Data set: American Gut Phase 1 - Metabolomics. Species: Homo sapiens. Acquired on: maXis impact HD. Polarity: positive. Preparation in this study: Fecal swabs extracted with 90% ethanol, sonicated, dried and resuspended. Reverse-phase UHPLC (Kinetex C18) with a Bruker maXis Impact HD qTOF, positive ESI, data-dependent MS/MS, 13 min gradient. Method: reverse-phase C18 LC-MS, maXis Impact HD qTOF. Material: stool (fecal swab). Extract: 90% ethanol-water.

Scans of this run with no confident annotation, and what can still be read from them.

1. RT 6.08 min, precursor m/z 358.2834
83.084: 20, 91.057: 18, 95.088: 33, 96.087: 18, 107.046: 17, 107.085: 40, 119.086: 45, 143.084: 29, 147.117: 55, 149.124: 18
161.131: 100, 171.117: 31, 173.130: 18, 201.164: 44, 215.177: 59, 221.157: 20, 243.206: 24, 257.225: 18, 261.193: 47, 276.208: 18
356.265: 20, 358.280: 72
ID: Low-mass fragments fit 147.117 C11H15+, 119.086 C9H11+, 107.085 C8H11+. No formula scored well. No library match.

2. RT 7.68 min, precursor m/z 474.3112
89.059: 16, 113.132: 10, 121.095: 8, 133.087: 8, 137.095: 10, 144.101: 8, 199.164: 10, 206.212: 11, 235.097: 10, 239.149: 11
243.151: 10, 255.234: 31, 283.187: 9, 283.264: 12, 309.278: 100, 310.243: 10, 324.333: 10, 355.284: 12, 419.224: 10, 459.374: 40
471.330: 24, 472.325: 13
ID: Low-mass fragments fit 133.087 C6H13O3+, 113.132 C8H17+, 89.059 C4H9O2+. No formula scored well. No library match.

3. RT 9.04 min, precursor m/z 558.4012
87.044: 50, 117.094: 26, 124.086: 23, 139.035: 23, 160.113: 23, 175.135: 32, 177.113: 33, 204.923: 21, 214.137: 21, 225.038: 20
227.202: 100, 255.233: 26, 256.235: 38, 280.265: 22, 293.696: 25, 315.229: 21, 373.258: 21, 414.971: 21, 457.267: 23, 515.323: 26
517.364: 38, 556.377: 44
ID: Low-mass fragments fit 124.086 C6H10N3+, 87.044 C4H7O2+. No formula scored well. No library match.
